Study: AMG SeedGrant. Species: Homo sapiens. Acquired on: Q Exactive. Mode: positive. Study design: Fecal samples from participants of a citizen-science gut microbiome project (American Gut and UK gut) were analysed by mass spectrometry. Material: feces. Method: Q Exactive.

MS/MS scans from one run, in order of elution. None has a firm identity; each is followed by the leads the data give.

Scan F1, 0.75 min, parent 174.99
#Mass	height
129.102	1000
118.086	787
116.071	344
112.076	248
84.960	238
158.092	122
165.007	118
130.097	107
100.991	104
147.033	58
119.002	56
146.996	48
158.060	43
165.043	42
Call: No annotation.

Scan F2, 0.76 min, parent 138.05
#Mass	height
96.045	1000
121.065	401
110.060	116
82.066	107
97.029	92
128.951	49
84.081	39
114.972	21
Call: Unknown.

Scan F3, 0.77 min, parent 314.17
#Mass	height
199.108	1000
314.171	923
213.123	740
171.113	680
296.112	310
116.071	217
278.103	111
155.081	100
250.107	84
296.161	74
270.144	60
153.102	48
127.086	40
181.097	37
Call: By mass alone: 155.081 C7H11N2O2+, 116.071 C5H10NO2+.

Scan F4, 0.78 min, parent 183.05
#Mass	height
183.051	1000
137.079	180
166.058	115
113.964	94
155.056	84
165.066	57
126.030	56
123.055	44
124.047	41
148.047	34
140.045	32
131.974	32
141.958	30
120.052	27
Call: By mass alone: 140.045 C5H6N3O2+.

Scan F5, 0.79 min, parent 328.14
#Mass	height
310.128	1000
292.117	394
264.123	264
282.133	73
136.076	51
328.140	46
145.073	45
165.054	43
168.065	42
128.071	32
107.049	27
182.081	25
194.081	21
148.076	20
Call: By mass alone: 136.076 C8H10NO+. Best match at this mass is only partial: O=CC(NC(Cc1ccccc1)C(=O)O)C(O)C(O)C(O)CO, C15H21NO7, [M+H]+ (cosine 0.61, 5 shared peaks).

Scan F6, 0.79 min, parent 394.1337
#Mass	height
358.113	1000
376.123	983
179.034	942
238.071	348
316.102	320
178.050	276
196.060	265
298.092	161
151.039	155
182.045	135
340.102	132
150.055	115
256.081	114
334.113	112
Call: No confident match or formula.

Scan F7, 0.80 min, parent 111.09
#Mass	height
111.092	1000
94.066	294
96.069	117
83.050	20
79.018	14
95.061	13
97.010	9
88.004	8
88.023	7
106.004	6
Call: No annotation.

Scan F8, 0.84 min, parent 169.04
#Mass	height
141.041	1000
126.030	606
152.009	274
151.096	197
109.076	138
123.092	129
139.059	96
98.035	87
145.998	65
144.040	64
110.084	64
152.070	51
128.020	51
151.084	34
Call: No confident match or formula.
